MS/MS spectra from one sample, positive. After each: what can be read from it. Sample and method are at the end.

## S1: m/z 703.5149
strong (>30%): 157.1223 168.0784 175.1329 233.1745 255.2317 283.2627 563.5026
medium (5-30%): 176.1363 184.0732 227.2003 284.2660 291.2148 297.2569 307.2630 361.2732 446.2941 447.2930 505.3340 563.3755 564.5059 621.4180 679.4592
Unassigned. Elutes at 58.0 min.

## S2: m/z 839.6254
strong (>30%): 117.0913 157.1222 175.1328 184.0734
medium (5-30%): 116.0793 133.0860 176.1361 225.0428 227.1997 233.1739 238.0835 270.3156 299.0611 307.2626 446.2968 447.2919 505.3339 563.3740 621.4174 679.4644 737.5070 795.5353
Fragments with one fitting formula: 117.0913 C6H13O2+. Elutes at 58.1 min.

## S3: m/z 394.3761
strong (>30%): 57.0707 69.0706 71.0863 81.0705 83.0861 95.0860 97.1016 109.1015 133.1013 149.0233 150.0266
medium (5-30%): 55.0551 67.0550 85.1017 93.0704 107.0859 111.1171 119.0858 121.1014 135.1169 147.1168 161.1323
Fragments with one fitting formula: 135.1169 C10H15+, 121.1014 C9H13+, 119.0858 C9H11+, 111.1171 C8H15+, 109.1015 C8H13+, 107.0859 C8H11+, 97.1016 C7H13+, 95.0860 C7H11+, 93.0704 C7H9+, 85.1017 C6H13+, 83.0861 C6H11+, 81.0705 C6H9+, 71.0863 C5H11+, 69.0706 C5H9+, 67.0550 C5H7+, 57.0707 C4H9+, 55.0551 C4H7+. Elutes at 58.0 min.

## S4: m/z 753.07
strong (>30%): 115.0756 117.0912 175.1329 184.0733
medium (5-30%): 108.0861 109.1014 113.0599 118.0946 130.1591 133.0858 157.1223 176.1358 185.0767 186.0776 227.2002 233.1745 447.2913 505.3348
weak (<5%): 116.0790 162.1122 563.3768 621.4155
Fragments with one fitting formula: 130.1591 C8H20N+, 115.0756 C6H11O2+, 109.1014 C8H13+. Elutes at 58.4 min.

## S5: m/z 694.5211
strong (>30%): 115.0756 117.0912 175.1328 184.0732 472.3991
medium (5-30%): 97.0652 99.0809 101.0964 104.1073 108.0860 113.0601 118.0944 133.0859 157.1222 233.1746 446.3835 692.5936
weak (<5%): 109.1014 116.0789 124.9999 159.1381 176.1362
Fragments with one fitting formula: 115.0756 C6H11O2+, 113.0601 C6H9O2+, 104.1073 C5H14NO+, 101.0964 C6H13O+, 99.0809 C6H11O+, 97.0652 C6H9O+. Possible markers: 104.1073 (choline). Elutes at 58.1 min.

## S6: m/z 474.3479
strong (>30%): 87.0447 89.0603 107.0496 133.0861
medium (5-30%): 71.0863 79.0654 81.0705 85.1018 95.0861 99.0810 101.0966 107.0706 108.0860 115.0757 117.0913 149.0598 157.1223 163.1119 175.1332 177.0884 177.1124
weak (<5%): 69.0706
Fragments with one fitting formula: 117.0913 C6H13O2+, 115.0757 C6H11O2+, 107.0706 C4H11O3+, 107.0496 C7H7O+, 101.0966 C6H13O+, 99.0810 C6H11O+, 95.0861 C7H11+, 89.0603 C4H9O2+, 87.0447 C4H7O2+, 85.1018 C6H13+, 81.0705 C6H9+, 71.0863 C5H11+. Possible markers: 89.0603 (polyethylene glycol unit). Elutes at 58.4 min.

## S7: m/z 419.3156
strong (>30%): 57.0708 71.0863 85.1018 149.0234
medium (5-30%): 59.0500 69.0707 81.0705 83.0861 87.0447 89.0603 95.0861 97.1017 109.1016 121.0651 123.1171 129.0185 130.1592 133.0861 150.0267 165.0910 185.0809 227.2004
Fragments with one fitting formula: 130.1592 C8H20N+, 123.1171 C9H15+, 121.0651 C8H9O+, 109.1016 C8H13+, 97.1017 C7H13+, 95.0861 C7H11+, 89.0603 C4H9O2+, 87.0447 C4H7O2+, 85.1018 C6H13+, 83.0861 C6H11+, 81.0705 C6H9+, 71.0863 C5H11+, 69.0707 C5H9+, 59.0500 C3H7O+, 57.0708 C4H9+. Possible markers: 89.0603 (polyethylene glycol unit). Elutes at 58.4 min.

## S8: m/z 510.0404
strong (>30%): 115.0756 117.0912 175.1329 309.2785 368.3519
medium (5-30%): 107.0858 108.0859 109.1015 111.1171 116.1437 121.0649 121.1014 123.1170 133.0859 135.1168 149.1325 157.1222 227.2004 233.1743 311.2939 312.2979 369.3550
Fragments with one fitting formula: 149.1325 C11H17+, 135.1168 C10H15+, 123.1170 C9H15+, 121.1014 C9H13+, 116.1437 C7H18N+, 115.0756 C6H11O2+, 111.1171 C8H15+, 109.1015 C8H13+, 107.0858 C8H11+. Elutes at 58.4 min.

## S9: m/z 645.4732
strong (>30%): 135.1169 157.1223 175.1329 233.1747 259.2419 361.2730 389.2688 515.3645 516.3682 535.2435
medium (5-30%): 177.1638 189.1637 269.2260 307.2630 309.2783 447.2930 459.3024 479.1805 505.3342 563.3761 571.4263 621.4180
Fragments with one fitting formula: 135.1169 C10H15+. Elutes at 58.2 min.

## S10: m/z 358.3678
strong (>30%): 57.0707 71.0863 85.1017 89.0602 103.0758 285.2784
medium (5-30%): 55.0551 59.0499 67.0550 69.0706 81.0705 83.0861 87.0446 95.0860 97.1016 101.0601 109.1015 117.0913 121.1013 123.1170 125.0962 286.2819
Fragments with one fitting formula: 123.1170 C9H15+, 121.1013 C9H13+, 117.0913 C6H13O2+, 109.1015 C8H13+, 103.0758 C5H11O2+, 101.0601 C5H9O2+, 97.1016 C7H13+, 95.0860 C7H11+, 89.0602 C4H9O2+, 87.0446 C4H7O2+, 85.1017 C6H13+, 83.0861 C6H11+, 81.0705 C6H9+, 71.0863 C5H11+, 69.0706 C5H9+, 67.0550 C5H7+, 59.0499 C3H7O+, 57.0707 C4H9+, 55.0551 C4H7+. Possible markers: 89.0602 (polyethylene glycol unit). Elutes at 58.1 min.

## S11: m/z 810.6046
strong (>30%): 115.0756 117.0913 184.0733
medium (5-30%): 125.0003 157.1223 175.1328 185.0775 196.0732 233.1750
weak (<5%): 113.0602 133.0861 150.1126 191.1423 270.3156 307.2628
Fragments with one fitting formula: 117.0913 C6H13O2+, 115.0756 C6H11O2+. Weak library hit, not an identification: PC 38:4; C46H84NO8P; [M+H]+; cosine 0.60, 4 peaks. Elutes at 58.2 min.

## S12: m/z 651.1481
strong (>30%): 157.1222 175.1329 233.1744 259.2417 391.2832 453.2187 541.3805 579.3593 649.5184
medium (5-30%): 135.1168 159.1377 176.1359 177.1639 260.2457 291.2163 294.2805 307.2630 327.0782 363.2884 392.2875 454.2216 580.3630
Fragments with one fitting formula: 135.1168 C10H15+. Elutes at 58.3 min.

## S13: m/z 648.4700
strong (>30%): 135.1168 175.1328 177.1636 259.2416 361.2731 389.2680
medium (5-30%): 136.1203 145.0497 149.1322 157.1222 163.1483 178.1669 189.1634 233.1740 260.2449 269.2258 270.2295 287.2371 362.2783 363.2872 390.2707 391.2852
Fragments with one fitting formula: 163.1483 C12H19+, 135.1168 C10H15+. Elutes at 58.4 min.

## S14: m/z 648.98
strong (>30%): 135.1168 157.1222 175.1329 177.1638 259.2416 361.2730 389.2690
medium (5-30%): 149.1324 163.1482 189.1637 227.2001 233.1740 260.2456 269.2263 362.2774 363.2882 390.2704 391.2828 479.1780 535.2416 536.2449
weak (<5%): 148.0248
Fragments with one fitting formula: 163.1482 C12H19+, 135.1168 C10H15+. Elutes at 58.3 min.

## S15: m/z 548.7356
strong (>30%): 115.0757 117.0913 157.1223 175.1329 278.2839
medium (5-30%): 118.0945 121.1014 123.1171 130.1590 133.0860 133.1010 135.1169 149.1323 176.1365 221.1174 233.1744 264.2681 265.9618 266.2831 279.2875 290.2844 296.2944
Fragments with one fitting formula: 135.1169 C10H15+, 130.1590 C8H20N+, 123.1171 C9H15+, 121.1014 C9H13+, 117.0913 C6H13O2+, 115.0757 C6H11O2+. Elutes at 58.3 min.

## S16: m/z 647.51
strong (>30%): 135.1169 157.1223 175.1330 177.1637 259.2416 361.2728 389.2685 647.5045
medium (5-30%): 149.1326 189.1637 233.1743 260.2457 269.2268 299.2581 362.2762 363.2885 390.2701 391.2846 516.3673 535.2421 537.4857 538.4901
Fragments with one fitting formula: 149.1326 C11H17+, 135.1169 C10H15+. Elutes at 58.3 min.

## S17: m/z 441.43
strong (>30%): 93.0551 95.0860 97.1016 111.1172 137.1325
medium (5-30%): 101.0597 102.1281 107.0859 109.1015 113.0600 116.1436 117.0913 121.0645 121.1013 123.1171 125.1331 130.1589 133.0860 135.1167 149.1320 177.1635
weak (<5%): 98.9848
Fragments with one fitting formula: 137.1325 C10H17+, 135.1167 C10H15+, 125.1331 C9H17+, 123.1171 C9H15+, 121.1013 C9H13+, 117.0913 C6H13O2+, 116.1436 C7H18N+, 113.0600 C6H9O2+, 111.1172 C8H15+, 109.1015 C8H13+, 107.0859 C8H11+, 102.1281 C6H16N+, 97.1016 C7H13+, 95.0860 C7H11+, 93.0551 C3H9O3+. Elutes at 58.1 min.

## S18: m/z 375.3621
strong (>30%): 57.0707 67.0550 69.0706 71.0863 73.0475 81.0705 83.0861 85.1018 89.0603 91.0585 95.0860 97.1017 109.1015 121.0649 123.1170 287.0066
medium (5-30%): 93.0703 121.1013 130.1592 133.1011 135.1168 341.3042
Fragments with one fitting formula: 135.1168 C10H15+, 130.1592 C8H20N+, 123.1170 C9H15+, 121.1013 C9H13+, 109.1015 C8H13+, 97.1017 C7H13+, 95.0860 C7H11+, 93.0703 C7H9+, 89.0603 C4H9O2+, 85.1018 C6H13+, 83.0861 C6H11+, 81.0705 C6H9+, 71.0863 C5H11+, 69.0706 C5H9+, 67.0550 C5H7+, 57.0707 C4H9+. Possible markers: 89.0603 (polyethylene glycol unit). Elutes at 58.1 min.

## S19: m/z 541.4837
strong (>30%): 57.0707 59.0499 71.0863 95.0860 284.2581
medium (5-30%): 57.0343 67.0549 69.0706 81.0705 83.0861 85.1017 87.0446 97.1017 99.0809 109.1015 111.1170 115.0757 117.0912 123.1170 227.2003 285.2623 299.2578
Fragments with one fitting formula: 123.1170 C9H15+, 115.0757 C6H11O2+, 111.1170 C8H15+, 109.1015 C8H13+, 99.0809 C6H11O+, 97.1017 C7H13+, 95.0860 C7H11+, 87.0446 C4H7O2+, 85.1017 C6H13+, 83.0861 C6H11+, 81.0705 C6H9+, 71.0863 C5H11+, 69.0706 C5H9+, 67.0549 C5H7+, 59.0499 C3H7O+, 57.0707 C4H9+, 57.0343 C3H5O+. Elutes at 58.2 min.

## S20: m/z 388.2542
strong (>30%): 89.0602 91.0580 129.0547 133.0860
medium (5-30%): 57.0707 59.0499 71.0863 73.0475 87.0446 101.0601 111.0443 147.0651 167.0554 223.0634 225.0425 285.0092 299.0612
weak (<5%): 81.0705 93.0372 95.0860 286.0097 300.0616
Fragments with one fitting formula: 111.0443 C6H7O2+, 101.0601 C5H9O2+, 89.0602 C4H9O2+, 87.0446 C4H7O2+, 71.0863 C5H11+, 59.0499 C3H7O+, 57.0707 C4H9+. Possible markers: 89.0602 (polyethylene glycol unit). Elutes at 58.4 min.

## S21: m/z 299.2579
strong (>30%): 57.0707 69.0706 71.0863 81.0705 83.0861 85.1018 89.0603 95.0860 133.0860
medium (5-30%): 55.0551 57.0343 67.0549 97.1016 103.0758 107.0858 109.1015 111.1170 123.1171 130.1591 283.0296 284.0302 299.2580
Fragments with one fitting formula: 123.1171 C9H15+, 111.1170 C8H15+, 109.1015 C8H13+, 103.0758 C5H11O2+, 97.1016 C7H13+, 95.0860 C7H11+, 89.0603 C4H9O2+, 85.1018 C6H13+, 83.0861 C6H11+, 81.0705 C6H9+, 71.0863 C5H11+, 69.0706 C5H9+, 67.0549 C5H7+, 57.0707 C4H9+, 57.0343 C3H5O+, 55.0551 C4H7+. Possible markers: 89.0603 (polyethylene glycol unit). Elutes at 58.0 min.

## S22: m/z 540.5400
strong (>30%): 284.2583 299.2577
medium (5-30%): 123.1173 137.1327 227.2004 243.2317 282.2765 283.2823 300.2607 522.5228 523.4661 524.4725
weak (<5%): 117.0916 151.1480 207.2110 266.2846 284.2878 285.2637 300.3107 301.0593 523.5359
Fragments with one fitting formula: 137.1327 C10H17+, 123.1173 C9H15+. Elutes at 58.2 min.

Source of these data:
Source: Theonella swinhoei
MS platform: Q Exactive
Preparation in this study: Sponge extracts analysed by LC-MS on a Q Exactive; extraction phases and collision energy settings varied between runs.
Study design: Extracts of Theonella swinhoei (white chemotype) sponges from Israel and Japan were analysed by LC-MS to study production of theonellamide peptides. Runs cover whole sponge, separated cell fractions and different extraction or acquisition settings.
Title: Theonella swinhoei (white chemotype)
